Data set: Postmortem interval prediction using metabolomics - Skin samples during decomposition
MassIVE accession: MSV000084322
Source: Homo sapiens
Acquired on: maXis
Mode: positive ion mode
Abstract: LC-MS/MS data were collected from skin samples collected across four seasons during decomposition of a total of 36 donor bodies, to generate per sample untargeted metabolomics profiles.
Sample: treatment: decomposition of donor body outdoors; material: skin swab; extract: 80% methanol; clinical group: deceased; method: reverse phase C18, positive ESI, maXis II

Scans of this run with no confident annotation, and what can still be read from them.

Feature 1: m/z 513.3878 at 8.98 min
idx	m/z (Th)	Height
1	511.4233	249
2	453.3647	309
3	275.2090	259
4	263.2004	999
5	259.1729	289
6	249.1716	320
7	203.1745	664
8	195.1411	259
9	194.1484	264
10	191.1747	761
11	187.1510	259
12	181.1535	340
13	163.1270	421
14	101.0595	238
Best ion formula, uncertain: C33H53O4+. This scan alone may not settle the call. Some main peaks are unassigned, so the spectrum may be mixed.

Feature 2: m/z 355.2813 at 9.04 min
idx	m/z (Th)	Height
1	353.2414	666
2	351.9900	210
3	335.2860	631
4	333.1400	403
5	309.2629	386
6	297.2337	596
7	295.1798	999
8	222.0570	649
Best ion formula, uncertain: C21H39O4+. This scan alone may not settle the call.

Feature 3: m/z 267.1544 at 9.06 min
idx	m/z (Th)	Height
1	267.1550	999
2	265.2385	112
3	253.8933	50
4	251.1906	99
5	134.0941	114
Best ion formula, uncertain: C13H24NaO4+. This scan alone may not settle the call.

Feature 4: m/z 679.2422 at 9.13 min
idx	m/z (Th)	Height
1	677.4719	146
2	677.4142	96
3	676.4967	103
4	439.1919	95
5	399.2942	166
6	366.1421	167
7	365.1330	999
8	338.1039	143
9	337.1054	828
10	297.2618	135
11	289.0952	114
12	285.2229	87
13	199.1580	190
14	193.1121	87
Best ion formula, uncertain: C35H35N8O5S+. Estimated probability 0.57.
Annotated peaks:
- 193.1121 = C6H17N4OS+
Ranked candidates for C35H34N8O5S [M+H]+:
- [C-]#[N+]C(=Cc1cc2c(s1)-c1ccc(N(C)CCOC(=O)NCc3ccc(COc4nc(N)nc5nc[nH]c45)cc3)cc1C2(C)C)C(=O)OC: 29%
- COC(=O)C(C#N)=Cc1cc2c(s1)-c1ccc(N(C)CCOC(=O)NCc3ccc(COc4nc(N)nc5nc[nH]c45)cc3)cc1C2(C)C: 10%
- other: 61%

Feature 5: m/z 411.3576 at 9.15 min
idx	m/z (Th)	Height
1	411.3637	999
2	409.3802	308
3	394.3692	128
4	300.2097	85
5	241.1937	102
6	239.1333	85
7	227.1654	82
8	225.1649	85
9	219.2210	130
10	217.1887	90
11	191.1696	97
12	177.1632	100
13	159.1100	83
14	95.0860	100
Best ion formula, uncertain: C29H47O+. This scan alone may not settle the call.

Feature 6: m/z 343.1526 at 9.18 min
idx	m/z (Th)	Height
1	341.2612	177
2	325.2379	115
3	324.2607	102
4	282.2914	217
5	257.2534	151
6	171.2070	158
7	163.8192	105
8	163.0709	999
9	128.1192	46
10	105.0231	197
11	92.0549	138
Best ion formula, uncertain: C20H23O5+. This scan alone may not settle the call. Some main peaks are unassigned, so the spectrum may be mixed.

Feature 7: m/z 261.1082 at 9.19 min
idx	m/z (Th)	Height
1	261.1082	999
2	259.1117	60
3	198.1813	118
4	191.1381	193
Best ion formula, uncertain: C13H18NaO4+. This ion alone may not settle the call.

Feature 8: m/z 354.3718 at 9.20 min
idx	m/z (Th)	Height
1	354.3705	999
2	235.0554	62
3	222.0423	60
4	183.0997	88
Best ion formula, uncertain: C23H48NO+. This scan alone may not settle the call.

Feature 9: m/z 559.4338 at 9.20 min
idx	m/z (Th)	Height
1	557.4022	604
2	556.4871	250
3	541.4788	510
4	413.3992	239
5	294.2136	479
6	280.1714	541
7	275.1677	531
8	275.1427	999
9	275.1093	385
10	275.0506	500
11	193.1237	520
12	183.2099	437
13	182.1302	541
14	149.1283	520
Best ion formula, uncertain: C35H59O5+. This scan alone may not settle the call.

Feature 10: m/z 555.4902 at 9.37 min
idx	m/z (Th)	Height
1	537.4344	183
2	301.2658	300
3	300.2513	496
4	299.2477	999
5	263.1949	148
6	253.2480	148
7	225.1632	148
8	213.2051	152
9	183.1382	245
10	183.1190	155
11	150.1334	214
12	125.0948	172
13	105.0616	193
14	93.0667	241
Best ion formula, uncertain: C34H67O5+. This scan alone may not settle the call. Some main peaks are unassigned, so the spectrum may be mixed.

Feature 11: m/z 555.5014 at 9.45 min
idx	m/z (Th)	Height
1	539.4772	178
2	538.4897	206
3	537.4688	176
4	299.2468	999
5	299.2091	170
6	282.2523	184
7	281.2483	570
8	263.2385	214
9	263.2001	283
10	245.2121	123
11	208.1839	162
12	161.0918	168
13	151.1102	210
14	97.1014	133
Best ion formula, uncertain: C34H67O5+. This scan alone may not settle the call. Some main peaks are unassigned, so the spectrum may be mixed.

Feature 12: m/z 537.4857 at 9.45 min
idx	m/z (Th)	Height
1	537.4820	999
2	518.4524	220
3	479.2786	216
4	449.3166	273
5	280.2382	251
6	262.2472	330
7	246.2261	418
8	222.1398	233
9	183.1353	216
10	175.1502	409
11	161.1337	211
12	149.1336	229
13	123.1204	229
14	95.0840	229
Best ion formula, uncertain: C34H65O4+. This ion alone may not settle the call. Some main peaks are unassigned, so the spectrum may be mixed.

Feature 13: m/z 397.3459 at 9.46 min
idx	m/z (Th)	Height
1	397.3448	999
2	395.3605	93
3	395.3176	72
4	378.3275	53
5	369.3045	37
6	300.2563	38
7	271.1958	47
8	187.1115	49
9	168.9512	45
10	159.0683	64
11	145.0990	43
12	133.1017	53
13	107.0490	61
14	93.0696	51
Best ion formula, uncertain: C28H45O+. This scan alone may not settle the call.

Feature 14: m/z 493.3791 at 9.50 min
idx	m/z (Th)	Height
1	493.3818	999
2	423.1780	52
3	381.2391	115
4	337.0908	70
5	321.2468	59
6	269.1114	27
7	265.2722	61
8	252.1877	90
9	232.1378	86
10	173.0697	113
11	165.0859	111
Best ion formula, uncertain: C28H54NaO5+. This scan alone may not settle the call.

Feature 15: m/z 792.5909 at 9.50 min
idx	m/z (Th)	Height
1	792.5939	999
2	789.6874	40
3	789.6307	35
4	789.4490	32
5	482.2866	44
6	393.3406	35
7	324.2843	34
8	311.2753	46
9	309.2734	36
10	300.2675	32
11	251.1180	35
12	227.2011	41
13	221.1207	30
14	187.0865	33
Tentatively the lipid HexCer 38:2;O3 (C44H83NO9, [M+Na]+). This ion alone may not settle the call. Estimated probability 0.69.
Annotated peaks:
- 227.2011 = C14H27O2+
- 309.2734 = C18H38NaO2+
- 311.2753 = C23H35+
- 324.2843 = C18H39NNaO2+
- 792.5939 = precursor

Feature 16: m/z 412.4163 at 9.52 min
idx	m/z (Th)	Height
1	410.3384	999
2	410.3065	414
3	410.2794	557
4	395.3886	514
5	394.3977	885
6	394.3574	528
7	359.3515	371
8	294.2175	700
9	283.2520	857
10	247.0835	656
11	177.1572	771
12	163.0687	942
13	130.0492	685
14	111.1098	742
Best ion formula, uncertain: C26H54NO2+. This scan alone may not settle the call. Some main peaks are unassigned, so the spectrum may be mixed.

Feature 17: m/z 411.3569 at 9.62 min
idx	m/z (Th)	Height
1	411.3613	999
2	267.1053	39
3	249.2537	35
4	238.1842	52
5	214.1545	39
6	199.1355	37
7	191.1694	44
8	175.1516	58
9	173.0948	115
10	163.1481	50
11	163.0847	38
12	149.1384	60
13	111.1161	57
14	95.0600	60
Best ion formula, uncertain: C29H47O+. This scan alone may not settle the call.

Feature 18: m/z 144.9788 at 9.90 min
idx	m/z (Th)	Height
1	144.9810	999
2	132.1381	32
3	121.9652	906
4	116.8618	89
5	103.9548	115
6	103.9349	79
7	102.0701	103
Reads as inorganic or metal-containing ion. This scan alone may not settle the call. Estimated probability 0.76.

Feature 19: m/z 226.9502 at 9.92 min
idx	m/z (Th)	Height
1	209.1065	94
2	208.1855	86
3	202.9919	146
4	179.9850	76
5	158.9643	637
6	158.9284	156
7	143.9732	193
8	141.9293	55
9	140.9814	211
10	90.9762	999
Reads as salt cluster ion (C3HO4F3Na3+). This scan alone may not settle the call. Estimated probability 0.95.

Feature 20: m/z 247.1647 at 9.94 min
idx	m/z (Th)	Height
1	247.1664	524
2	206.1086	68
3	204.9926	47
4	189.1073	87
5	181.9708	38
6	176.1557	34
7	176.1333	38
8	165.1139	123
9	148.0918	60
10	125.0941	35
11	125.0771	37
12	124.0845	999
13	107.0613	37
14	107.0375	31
The ion is C12H19N6+. This scan alone may not settle the call. Some main peaks are unassigned, so the spectrum may be mixed.

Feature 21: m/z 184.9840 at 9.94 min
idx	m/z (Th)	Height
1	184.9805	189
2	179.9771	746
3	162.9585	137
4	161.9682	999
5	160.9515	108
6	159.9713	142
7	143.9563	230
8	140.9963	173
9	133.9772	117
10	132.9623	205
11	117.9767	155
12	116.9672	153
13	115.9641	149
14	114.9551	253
Reads as inorganic or metal-containing ion. This scan alone may not settle the call. Estimated probability 0.78.

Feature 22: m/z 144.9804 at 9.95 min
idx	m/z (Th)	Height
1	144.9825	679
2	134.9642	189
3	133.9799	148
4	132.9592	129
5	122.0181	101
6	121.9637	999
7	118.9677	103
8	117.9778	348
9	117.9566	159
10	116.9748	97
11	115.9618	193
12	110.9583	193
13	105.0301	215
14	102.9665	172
Reads as inorganic or metal-containing ion. This scan alone may not settle the call. Estimated probability 0.72.

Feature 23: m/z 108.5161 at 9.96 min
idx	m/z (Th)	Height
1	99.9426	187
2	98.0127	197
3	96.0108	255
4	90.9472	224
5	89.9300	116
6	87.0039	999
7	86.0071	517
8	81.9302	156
Reads as inorganic or metal-containing ion. This scan alone may not settle the call. Estimated probability 0.76.

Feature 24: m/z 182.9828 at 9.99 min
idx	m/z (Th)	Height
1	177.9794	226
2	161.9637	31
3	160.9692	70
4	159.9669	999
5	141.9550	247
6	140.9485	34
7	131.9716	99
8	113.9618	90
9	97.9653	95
Reads as inorganic or metal-containing ion. Estimated probability 0.80.

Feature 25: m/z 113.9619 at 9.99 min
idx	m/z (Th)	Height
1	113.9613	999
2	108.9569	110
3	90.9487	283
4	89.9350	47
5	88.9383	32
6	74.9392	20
Reads as inorganic or metal-containing ion. This scan alone may not settle the call. Estimated probability 0.67.

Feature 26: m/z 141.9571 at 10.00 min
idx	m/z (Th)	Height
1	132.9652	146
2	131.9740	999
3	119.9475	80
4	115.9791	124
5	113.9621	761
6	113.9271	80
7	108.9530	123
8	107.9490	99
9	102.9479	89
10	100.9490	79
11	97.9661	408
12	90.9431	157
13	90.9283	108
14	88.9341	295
Reads as inorganic or metal-containing ion. This scan alone may not settle the call. Estimated probability 0.78.
